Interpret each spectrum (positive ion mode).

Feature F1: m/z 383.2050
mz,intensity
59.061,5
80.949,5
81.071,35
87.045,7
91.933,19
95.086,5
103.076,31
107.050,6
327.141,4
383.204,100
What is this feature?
[M+Na]+ of C18H32O7, probably Tributyl citrate, CCCCOC(=O)CC(O)(CC(=O)OCCCC)C(=O)OCCCC. Likely class: Carboxylic acids and derivatives. This ion alone may not settle the call. Confidence 0.73. Retention time: 3.3 min.
Peaks: m/z 81.071 C6H9+ | m/z 87.045 C4H7O2+ | m/z 95.086 C7H11+ | m/z 103.076 C5H11O2+ from *C(=O)OCCCC | m/z 107.050 C7H7O+ | m/z 327.141 C14H24NaO7+ loss of C4H8 | m/z 383.204 precursor

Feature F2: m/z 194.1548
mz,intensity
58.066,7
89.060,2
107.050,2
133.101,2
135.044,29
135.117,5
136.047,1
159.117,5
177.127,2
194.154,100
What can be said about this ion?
C12H20NO+; most likely C12H19NO as [M+H]+. No structure assigned. Retention time: 3.3 min.

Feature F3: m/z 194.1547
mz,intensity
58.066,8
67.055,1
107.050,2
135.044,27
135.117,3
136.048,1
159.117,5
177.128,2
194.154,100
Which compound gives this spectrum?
C12H20NO+; most likely C12H19NO as [M+H]+. No structure assigned. Retention time: 3.6 min.

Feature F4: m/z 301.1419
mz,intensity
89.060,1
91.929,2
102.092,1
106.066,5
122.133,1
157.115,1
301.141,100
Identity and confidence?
Low-mass fragments fit 106.066 C7H8N+, 89.060 C4H9O2+. Retention time: 3.2 min.

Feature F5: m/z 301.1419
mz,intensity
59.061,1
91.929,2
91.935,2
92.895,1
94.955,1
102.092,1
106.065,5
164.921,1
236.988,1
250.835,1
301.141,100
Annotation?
Best ion formula, uncertain: C18H21O4+. Possibly formed in the source. Retention time: 3.6 min.

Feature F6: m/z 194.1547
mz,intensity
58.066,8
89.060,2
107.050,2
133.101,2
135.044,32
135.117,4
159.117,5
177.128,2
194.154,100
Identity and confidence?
C12H20NO+; most likely C12H19NO as [M+H]+. No structure assigned. Retention time: 3.5 min.

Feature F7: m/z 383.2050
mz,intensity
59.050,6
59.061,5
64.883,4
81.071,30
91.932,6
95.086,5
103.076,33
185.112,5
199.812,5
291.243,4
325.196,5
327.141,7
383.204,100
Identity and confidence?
[M+Na]+ of C18H32O7, probably Tributyl citrate, CCCCOC(=O)CC(O)(CC(=O)OCCCC)C(=O)OCCCC. A better scan would help confirm this. Confidence 0.71. Retention time: 3.9 min.
Peaks: m/z 59.050 C3H7O+ | m/z 81.071 C6H9+ | m/z 95.086 C7H11+ | m/z 103.076 C5H11O2+ from *C(=O)OCCCC | m/z 325.196 C16H30NaO5+ loss of C2H2O2 | m/z 327.141 C14H24NaO7+ loss of C4H8 | m/z 383.204 precursor
Chance of each structure for C18H32O7 [M+Na]+: Tributyl citrate, CCCCOC(=O)CC(O)(CC(=O)OCCCC)C(=O)OCCCC, p=71% | none of these, p=29%

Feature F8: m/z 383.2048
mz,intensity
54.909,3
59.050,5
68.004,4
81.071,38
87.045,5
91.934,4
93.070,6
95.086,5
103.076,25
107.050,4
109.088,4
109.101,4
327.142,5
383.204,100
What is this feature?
Best ion formula, uncertain: C16H27N6O5+. The call may need more than this one scan. Confidence 0.60. Retention time: 3.6 min.
Peaks: m/z 59.050 C3H7O+ | m/z 81.071 C6H9+ | m/z 87.045 C4H7O2+ | m/z 93.070 C7H9+ | m/z 95.086 C7H11+ | m/z 103.076 C5H11O2+ | m/z 107.050 C7H7O+ | m/z 109.101 C8H13+ | m/z 327.142 C12H19N6O5+ loss of C4H8 | m/z 383.204 precursor
Chance of each structure for C16H26N6O5 [M+H]+: PyroGlu-Pro-Arg, NC(N)=NCCCC(NC(=O)C1CCCN1C(=O)C1CCC(=O)N1)C(=O)O, p=26% | none of these, p=74%

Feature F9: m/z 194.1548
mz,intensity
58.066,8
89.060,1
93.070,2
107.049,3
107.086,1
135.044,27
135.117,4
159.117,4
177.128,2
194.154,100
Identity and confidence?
C12H20NO+; most likely C12H19NO as [M+H]+. No structure assigned. Retention time: 3.7 min.

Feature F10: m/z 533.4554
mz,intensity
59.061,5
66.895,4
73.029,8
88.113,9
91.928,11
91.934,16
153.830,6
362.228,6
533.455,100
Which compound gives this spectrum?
Ion formula C32H62NaO4+; adduct and structure open. This ion alone may not settle the call. Retention time: 3.3 min.

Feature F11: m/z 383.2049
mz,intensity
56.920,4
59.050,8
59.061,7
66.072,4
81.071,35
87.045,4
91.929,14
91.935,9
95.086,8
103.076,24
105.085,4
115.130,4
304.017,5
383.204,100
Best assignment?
Tentatively Tributyl citrate, CCCCOC(=O)CC(O)(CC(=O)OCCCC)C(=O)OCCCC (C18H32O7, [M+Na]+). This ion alone may not settle the call. Confidence 0.64. Retention time: 3.0 min.
Peaks: m/z 59.050 C3H7O+ | m/z 81.071 C6H9+ | m/z 87.045 C4H7O2+ | m/z 95.086 C7H11+ | m/z 103.076 C5H11O2+ | m/z 383.204 precursor

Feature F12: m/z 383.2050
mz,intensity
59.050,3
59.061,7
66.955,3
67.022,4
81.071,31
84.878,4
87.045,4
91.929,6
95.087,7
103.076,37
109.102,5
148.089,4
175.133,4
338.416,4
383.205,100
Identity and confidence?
Ranked ion formulas (unconfirmed): C20H31O7+, score 0.47. Low-mass fragments fit 109.102 C8H13+, 95.087 C7H11+, 87.045 C4H7O2+, 81.071 C6H9+, 59.061 C2H7N2+, 59.050 C3H7O+. Retention time: 3.5 min.

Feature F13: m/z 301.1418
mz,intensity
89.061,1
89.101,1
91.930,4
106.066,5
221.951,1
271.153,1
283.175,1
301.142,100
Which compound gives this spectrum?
Low-mass fragments fit 106.066 C7H8N+, 89.061 C4H9O2+. Retention time: 3.8 min.

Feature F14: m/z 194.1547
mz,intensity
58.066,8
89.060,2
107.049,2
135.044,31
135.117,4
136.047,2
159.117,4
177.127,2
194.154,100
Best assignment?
C12H20NO+; most likely C12H19NO as [M+H]+. No structure assigned. Retention time: 3.0 min.

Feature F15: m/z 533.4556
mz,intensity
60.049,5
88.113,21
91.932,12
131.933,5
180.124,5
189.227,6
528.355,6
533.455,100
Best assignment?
Ion formula C32H62NaO4+; adduct and structure open. This ion alone may not settle the call. Retention time: 3.1 min.

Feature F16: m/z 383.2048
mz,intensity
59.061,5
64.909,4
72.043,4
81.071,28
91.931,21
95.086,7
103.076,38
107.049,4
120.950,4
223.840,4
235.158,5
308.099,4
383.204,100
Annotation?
[M+Na]+ of C18H32O7, probably Tributyl citrate, CCCCOC(=O)CC(O)(CC(=O)OCCCC)C(=O)OCCCC. Likely class: Carboxylic acids and derivatives. This ion alone may not settle the call. Confidence 0.75. Retention time: 3.2 min.
Peaks: m/z 81.071 C6H9+ | m/z 95.086 C7H11+ | m/z 103.076 C5H11O2+ from *C(=O)OCCCC | m/z 107.049 C7H7O+ | m/z 383.204 precursor

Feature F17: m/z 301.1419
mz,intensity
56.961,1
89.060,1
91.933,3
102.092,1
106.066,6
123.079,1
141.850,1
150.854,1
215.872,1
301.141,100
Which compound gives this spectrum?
Low-mass fragments fit 106.066 C7H8N+, 89.060 C4H9O2+. Retention time: 3.1 min.

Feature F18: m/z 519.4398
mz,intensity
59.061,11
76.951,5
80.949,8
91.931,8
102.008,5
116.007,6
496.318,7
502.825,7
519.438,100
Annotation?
Ion formula C31H60NaO4+; adduct and structure open. This ion alone may not settle the call. Retention time: 3.1 min.

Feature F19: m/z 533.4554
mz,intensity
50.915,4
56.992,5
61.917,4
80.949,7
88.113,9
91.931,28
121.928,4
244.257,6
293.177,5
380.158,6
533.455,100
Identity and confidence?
Ion formula C32H62NaO4+; adduct and structure open. This ion alone may not settle the call. Retention time: 3.2 min.

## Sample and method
Source: Homo sapiens
Mass spectrometer: Q-Exactive
Preparation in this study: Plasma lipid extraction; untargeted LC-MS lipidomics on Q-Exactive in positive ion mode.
Clinical group: early-stage lung cancer
Material: plasma
Method: positive mode LC-MS, Q-Exactive
Project: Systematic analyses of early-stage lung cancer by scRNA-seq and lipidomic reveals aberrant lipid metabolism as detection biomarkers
